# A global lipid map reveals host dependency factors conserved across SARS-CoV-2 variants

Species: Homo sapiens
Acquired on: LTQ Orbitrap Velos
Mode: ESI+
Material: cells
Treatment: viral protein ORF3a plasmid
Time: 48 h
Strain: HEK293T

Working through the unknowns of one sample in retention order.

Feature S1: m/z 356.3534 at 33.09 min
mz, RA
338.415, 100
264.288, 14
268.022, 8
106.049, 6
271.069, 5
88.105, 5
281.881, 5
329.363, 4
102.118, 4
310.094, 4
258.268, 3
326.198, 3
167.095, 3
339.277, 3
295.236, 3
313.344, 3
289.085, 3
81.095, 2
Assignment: Tentative composition C22H46NO2+. Much of the strong signal is not assigned to this ion.

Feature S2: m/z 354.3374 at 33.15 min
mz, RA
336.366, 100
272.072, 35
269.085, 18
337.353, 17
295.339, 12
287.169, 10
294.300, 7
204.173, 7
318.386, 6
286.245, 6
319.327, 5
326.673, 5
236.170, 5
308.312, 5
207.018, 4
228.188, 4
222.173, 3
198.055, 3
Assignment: Tentative composition C22H44NO2+. Much of the strong signal is not assigned to this ion.

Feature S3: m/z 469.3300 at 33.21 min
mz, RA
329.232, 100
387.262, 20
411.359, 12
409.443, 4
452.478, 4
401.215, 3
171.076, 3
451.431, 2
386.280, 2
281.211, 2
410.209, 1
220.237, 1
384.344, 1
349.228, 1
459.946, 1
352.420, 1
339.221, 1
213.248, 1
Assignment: Tentative composition C28H46NaO4+. A better scan would help confirm this. Much of the strong signal is not assigned to this ion.

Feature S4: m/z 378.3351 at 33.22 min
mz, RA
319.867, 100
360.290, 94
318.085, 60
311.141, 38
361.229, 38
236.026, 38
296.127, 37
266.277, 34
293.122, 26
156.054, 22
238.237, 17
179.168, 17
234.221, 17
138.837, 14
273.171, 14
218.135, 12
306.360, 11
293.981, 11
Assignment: Tentative composition C22H45NNaO2+. This ion alone may not settle the call. Much of the strong signal is not assigned to this ion.

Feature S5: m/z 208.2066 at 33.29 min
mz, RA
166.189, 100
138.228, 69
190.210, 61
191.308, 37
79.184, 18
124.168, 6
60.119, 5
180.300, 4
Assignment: Tentative composition C14H26N+. Much of the strong signal is not assigned to this ion.

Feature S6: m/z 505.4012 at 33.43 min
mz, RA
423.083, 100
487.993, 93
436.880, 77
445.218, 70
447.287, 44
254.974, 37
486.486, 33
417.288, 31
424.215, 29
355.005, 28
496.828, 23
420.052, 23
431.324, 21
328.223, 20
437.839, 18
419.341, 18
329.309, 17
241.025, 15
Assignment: Tentative composition C30H53N2O4+. A better scan would help confirm this. Much of the strong signal is not assigned to this ion.

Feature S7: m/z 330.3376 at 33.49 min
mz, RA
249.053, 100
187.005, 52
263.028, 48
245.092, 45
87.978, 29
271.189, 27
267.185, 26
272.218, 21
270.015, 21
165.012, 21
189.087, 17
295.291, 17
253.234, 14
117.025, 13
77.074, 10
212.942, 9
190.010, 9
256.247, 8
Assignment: Tentative composition C20H44NO2+. Much of the strong signal is not assigned to this ion.

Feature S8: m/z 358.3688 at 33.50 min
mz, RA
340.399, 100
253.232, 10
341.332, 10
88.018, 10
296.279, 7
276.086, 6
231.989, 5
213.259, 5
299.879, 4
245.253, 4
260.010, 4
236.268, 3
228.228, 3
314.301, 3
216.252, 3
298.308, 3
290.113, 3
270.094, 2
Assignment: Tentative composition C22H48NO2+. Much of the strong signal is not assigned to this ion.
